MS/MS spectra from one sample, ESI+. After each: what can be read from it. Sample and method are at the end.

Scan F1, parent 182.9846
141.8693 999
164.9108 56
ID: Likely inorganic or metal-containing ion. The spectrum may be mixed. Retention 605 s. Energy setting: 35.

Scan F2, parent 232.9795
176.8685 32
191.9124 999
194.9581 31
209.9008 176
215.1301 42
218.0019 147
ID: Likely inorganic or metal-containing ion. Retention 609 s. Energy setting: 35.

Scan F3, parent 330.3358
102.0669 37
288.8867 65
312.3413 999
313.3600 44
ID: Tentative composition C20H44NO2+. Much of the strong signal is not assigned to this ion. Retention 570 s. Energy setting: 35.

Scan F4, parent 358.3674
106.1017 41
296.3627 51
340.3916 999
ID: Tentative composition C22H48NO2+. Much of the strong signal is not assigned to this ion. Retention 559 s. Energy setting: 35.

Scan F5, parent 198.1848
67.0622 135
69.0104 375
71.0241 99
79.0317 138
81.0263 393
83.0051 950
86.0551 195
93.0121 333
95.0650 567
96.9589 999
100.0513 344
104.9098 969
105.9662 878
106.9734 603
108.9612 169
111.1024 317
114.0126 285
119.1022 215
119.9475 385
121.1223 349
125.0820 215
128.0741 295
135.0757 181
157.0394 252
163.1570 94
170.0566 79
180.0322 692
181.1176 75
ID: Tentative composition C12H24NO+. Much of the strong signal is not assigned to this ion. Retention 547 s. Energy setting: 35.

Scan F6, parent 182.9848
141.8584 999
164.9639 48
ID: Likely inorganic or metal-containing ion. This scan alone may not settle the call. The spectrum may be mixed. Retention 630 s. Energy setting: 35.

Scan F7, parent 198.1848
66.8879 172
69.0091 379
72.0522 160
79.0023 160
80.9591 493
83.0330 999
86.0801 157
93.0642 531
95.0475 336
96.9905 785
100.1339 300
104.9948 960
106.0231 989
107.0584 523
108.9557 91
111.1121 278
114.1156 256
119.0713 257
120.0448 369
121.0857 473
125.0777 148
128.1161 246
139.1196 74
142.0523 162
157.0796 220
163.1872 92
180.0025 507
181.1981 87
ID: Tentative composition C12H24NO+. Much of the strong signal is not assigned to this ion. The spectrum may be mixed. Retention 570 s. Energy setting: 35.

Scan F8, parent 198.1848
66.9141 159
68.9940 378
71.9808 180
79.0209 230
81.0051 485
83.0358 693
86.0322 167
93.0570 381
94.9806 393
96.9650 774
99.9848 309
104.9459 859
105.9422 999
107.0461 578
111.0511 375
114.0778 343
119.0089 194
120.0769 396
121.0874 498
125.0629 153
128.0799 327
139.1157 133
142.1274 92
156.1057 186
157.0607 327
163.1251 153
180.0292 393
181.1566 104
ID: Tentative composition C12H24NO+. Much of the strong signal is not assigned to this ion. The spectrum may be mixed. Retention 597 s. Energy setting: 35.

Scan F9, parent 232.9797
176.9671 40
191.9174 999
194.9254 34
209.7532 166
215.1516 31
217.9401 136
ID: Likely inorganic or metal-containing ion. The spectrum may be mixed. Retention 587 s. Energy setting: 35.

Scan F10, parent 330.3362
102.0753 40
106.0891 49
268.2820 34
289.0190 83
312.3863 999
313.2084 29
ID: Tentative composition C20H44NO2+. Much of the strong signal is not assigned to this ion. Retention 548 s. Energy setting: 35.

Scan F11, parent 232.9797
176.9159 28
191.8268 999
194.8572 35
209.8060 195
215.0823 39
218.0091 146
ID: Likely inorganic or metal-containing ion. This scan alone may not settle the call. Retention 557 s. Energy setting: 35.

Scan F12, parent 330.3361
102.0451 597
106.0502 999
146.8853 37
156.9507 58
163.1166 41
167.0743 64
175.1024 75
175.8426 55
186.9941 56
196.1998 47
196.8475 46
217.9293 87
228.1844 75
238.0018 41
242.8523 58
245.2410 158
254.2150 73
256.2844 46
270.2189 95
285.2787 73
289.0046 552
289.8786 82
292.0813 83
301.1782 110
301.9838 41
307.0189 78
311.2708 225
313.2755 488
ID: Tentative composition C20H44NO2+. Much of the strong signal is not assigned to this ion. Retention 618 s. Energy setting: 35.

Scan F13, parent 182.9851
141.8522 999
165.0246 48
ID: Likely inorganic or metal-containing ion. This scan alone may not settle the call. Retention 627 s. Energy setting: 35.

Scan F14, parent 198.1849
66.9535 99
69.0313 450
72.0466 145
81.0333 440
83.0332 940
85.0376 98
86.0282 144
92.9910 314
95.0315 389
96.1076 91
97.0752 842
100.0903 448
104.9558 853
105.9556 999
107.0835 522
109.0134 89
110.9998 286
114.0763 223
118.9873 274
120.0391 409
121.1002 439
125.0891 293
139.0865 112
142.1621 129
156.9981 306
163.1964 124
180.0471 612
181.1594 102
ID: Tentative composition C12H24NO+. Much of the strong signal is not assigned to this ion. Retention 620 s. Energy setting: 35.

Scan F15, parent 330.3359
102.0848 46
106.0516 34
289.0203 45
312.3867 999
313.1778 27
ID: Tentative composition C20H44NO2+. This scan alone may not settle the call. Much of the strong signal is not assigned to this ion. Retention 597 s. Energy setting: 35.

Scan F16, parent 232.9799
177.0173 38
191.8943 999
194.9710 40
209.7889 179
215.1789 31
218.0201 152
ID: Likely inorganic or metal-containing ion. Retention 585 s. Energy setting: 35.

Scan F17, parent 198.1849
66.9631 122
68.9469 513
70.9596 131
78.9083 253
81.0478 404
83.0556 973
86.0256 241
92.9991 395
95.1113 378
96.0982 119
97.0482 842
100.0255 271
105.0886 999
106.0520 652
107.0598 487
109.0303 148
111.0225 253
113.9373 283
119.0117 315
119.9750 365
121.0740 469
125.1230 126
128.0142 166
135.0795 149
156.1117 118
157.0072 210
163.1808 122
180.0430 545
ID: Tentative composition C12H24NO+. Much of the strong signal is not assigned to this ion. Retention 595 s. Energy setting: 35.

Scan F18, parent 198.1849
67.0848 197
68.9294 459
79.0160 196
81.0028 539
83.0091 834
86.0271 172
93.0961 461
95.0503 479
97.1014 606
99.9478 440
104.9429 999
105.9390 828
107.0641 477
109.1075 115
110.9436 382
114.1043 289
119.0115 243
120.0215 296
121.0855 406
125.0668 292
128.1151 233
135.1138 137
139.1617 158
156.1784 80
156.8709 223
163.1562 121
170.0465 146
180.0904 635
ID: Tentative composition C12H24NO+. Much of the strong signal is not assigned to this ion. Retention 624 s. Energy setting: 35.

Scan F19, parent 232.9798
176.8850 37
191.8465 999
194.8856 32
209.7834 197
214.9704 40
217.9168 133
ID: Likely inorganic or metal-containing ion. This scan alone may not settle the call. Retention 554 s. Energy setting: 35.

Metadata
MS platform: LTQ-FT (Thermo Fisher Scientific)
Sample metadata: a blank or control run
Study: LC-MS analysis of parsley
